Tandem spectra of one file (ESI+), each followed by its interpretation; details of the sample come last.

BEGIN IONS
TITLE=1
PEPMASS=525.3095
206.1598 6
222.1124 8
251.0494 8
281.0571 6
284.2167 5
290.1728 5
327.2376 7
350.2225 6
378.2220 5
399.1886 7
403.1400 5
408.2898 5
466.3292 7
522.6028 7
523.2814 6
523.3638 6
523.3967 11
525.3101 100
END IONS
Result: Tentative composition C30H47NaO4P+. Another ion of the same compound would help confirm this. Retention 562 s.

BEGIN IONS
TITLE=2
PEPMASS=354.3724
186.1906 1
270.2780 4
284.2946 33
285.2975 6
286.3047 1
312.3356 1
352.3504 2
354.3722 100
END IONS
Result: C23H48NO+; most likely C23H47NO as [M+H]+. No structure assigned. This scan alone may not settle the call. Confidence 0.83. Retention 576 s.

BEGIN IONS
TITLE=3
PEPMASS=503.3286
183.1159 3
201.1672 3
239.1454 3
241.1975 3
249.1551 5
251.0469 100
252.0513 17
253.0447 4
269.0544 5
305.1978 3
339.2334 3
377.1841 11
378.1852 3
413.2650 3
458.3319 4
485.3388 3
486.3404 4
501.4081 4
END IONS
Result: Tentative composition C30H48O4P+. This scan alone may not settle the call. Confidence 0.82. Retention 555 s.
Ranked candidates for C30H47O4P [M+H]+: 2-heptylundecyl diphenyl phosphate, CCCCCCCCCC(CCCCCCC)COP(=O)(Oc1ccccc1)Oc1ccccc1 (0.10); bis(4-nonylphenyl) hydrogen phosphate, CCCCCCCCCc1ccc(OP(=O)(O)Oc2ccc(CCCCCCCCC)cc2)cc1 (0.05); other (0.85)

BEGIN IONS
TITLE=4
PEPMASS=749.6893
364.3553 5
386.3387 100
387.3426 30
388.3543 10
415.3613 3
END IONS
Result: Tentative composition C48H90N2NaO2+. Confidence 0.81. Retention 555 s.

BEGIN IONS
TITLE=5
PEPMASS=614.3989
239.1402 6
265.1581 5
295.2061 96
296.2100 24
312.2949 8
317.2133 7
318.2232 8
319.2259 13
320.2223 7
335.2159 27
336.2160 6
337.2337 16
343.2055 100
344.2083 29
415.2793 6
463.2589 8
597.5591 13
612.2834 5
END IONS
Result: Tentative composition C43H52NO2+. Confidence 0.71. Retention 544 s.

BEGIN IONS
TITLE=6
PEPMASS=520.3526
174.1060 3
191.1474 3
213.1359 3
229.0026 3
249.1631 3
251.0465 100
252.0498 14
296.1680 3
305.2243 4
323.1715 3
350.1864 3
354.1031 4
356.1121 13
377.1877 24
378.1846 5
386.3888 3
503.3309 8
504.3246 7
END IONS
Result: Tentative composition C30H51NO4P+. This scan alone may not settle the call. Confidence 0.72. Retention 564 s.
Ranked candidates for C30H47O4P [M+NH4]+: bis(4-nonylphenyl) hydrogen phosphate, CCCCCCCCCc1ccc(OP(=O)(O)Oc2ccc(CCCCCCCCC)cc2)cc1 (0.24); bis(2-nonylphenyl) hydrogen phosphate, CCCCCCCCCc1ccccc1OP(=O)(O)Oc1ccccc1CCCCCCCCC (0.05); other (0.71)

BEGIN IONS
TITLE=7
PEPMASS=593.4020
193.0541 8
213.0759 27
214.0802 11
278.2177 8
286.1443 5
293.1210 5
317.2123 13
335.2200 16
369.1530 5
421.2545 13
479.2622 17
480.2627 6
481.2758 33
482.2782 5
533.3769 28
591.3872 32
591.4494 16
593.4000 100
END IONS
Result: Tentatively tris(2-ethylhexyl) 2-acetyloxypropane-1,2,3-tricarboxylate, CCCCC(CC)COC(=O)CC(CC(=O)OCC(CC)CCCC)(OC(C)=O)C(=O)OCC(CC)CCCC (C32H58O8, [M+Na]+). Retention 577 s.

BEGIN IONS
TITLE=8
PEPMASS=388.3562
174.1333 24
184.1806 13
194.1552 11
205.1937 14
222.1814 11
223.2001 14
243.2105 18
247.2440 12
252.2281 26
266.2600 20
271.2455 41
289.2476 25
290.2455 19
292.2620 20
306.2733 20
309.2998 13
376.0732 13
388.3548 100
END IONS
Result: Tentative composition C26H46NO+. This scan alone may not settle the call. Retention 561 s.

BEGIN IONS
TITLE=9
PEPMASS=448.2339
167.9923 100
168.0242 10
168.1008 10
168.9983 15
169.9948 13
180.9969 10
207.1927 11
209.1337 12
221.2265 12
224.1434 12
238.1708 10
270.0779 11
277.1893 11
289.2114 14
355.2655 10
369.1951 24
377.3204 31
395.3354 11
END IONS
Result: Tentative composition C25H38NO2S2+. This scan alone may not settle the call. Retention 540 s.

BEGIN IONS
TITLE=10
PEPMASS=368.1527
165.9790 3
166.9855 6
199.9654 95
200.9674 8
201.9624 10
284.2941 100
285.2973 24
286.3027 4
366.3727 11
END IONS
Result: Tentative composition C19H30NS3+. Some main peaks are unassigned, so the spectrum may be mixed. Retention 579 s.

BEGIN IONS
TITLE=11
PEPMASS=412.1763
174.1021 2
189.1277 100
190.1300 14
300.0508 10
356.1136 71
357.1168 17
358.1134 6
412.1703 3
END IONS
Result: Likely metal adduct ion. Confidence 0.54. Retention 541 s.

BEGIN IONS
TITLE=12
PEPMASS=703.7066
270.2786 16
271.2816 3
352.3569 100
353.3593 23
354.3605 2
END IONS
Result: Tentative composition C46H91N2O2+. Another ion of the same compound would help confirm this. Confidence 0.63. Retention 565 s.

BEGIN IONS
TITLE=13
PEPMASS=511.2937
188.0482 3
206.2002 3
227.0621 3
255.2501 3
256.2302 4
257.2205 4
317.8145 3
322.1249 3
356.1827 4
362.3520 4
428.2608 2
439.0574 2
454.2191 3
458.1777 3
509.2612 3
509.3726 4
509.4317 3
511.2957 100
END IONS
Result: Tentative composition C29H45NaO4P+. Another ion of the same compound would help confirm this. Retention 568 s.

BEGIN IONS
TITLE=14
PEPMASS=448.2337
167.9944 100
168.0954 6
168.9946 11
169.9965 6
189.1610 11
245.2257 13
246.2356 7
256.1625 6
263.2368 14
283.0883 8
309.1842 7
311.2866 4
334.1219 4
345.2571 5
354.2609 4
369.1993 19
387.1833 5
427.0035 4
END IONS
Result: C25H38NO2S2+; most likely C25H37NO2S2 as [M+H]+. No structure assigned. This scan alone may not settle the call. Confidence 0.73. Retention 540 s.
Ranked candidates for C25H37NO2S2 [M+H]+: CCCCCCC(O)CC=CCCCCCCCC(=O)Sc1nc2ccccc2s1 (in silico) (0.14); other (0.86)

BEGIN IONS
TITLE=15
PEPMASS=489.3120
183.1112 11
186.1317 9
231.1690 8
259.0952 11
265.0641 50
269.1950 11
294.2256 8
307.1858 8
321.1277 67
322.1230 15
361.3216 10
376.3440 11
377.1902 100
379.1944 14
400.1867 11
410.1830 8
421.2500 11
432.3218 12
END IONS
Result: Losses from the precursor: C5H8 to 421.2500. Tentative composition C29H46O4P+. This scan alone may not settle the call. Retention 569 s.

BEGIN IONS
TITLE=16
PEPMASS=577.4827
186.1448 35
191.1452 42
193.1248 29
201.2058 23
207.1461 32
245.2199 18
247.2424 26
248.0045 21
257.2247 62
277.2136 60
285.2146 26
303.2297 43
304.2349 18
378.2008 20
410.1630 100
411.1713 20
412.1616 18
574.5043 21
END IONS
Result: Tentative composition C36H65O5+. Some main peaks are unassigned, so the spectrum may be mixed. Retention 575 s.

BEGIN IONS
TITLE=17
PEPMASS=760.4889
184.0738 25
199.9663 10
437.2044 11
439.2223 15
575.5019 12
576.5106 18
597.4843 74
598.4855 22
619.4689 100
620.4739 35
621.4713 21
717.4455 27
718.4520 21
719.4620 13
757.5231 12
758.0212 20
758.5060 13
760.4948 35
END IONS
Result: Losses from the precursor: C2H8NO4P to 619.4689. Tentative composition C41H72NNaO8P+. Confidence 0.75. Retention 577 s.

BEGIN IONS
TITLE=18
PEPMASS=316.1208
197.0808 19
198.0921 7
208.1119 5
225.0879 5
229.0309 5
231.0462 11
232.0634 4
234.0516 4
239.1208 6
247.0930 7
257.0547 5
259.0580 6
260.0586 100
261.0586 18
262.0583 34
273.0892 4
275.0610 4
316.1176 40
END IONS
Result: Losses from the precursor: C4H8 to 260.0586. Likely Bumetrizole, Cc1cc(-n2nc3ccc(Cl)cc3n2)c(O)c(C(C)(C)C)c1 (C17H18ClN3O, [M+H]+). This scan alone may not settle the call. Confidence 0.81. Retention 542 s.
Ranked candidates for C17H18ClN3O [M+H]+: Bumetrizole, Cc1cc(-n2nc3ccc(Cl)cc3n2)c(O)c(C(C)(C)C)c1 (0.81); other (0.19)

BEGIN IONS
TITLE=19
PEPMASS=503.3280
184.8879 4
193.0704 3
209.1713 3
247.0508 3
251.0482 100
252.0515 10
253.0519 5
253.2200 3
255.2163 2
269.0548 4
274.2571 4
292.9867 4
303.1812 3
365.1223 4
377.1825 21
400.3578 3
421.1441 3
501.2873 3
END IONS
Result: Tentative composition C30H48O4P+. This scan alone may not settle the call. Retention 556 s.

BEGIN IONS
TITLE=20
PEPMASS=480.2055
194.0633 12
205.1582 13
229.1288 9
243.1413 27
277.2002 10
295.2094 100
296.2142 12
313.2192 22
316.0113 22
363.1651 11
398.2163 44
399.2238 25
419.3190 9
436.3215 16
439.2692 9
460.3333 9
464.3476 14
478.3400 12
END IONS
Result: Tentative formulas, best first: C24H34NO7S+ (66% of fragment height). Retention 540 s.

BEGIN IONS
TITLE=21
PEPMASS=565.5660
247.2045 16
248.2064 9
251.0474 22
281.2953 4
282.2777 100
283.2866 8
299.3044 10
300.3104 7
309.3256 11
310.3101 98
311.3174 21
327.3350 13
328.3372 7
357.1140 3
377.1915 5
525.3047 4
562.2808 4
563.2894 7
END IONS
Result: Likely N-[2-(hexadecanoylamino)ethyl]octadecanamide, CCCCCCCCCCCCCCCCCC(=O)NCCNC(=O)CCCCCCCCCCCCCCC or a close isomer (C36H72N2O2, [M+H]+). Class: Fatty Acyls. Confidence 0.74. Retention 570 s.
Ranked candidates for C36H72N2O2 [M+H]+: N-[2-(hexadecanoylamino)ethyl]octadecanamide, CCCCCCCCCCCCCCCCCC(=O)NCCNC(=O)CCCCCCCCCCCCCCC (0.74); other (0.26)

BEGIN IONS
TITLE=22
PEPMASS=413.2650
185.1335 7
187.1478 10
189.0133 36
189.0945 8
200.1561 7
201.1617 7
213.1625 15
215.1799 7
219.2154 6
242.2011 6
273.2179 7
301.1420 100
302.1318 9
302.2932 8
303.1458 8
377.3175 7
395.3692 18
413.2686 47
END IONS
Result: [M+Na]+ of C24H38O4; a weak lead is Dioctyl Phthalate, CCCCCCCCOC(=O)c1ccccc1C(=O)OCCCCCCCC or something close to it. Confidence 0.57. Retention 558 s.
Ranked candidates for C24H38O4 [M+Na]+: Dioctyl Phthalate, CCCCCCCCOC(=O)c1ccccc1C(=O)OCCCCCCCC (0.57); Diisooctyl phthalate, CC(C)CCCCCOC(=O)c1ccccc1C(=O)OCCCCCC(C)C (0.05); other (0.38)

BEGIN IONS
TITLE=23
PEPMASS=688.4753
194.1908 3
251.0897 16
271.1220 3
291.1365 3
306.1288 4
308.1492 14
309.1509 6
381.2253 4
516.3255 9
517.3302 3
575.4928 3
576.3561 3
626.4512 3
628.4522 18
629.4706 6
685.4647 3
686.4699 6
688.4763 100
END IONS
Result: Losses from the precursor: C2H4O2 to 628.4522. Tentative composition C38H67NNaO8+. Confidence 0.61. Retention 584 s.

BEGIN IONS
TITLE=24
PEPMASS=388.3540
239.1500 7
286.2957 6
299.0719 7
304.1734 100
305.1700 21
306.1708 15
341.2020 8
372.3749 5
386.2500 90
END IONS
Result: Composition C24H47NNaO+; not identified further. Another ion of the same compound would help confirm this. Some main peaks are unassigned, so the spectrum may be mixed. Retention 581 s.

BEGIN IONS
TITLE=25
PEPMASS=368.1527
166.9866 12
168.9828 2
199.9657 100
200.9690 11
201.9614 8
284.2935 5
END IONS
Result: Tentative composition C19H30NS3+. Some main peaks are unassigned, so the spectrum may be mixed. Retention 571 s.

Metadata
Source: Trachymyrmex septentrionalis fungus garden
Instrument: maXis
Study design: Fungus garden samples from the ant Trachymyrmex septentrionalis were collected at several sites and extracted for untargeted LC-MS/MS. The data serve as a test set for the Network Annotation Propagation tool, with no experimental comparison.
Method: C18 reversed phase, ESI, maXis Q-TOF
Material: fungus garden
Extract: dichloromethane/methanol
Project: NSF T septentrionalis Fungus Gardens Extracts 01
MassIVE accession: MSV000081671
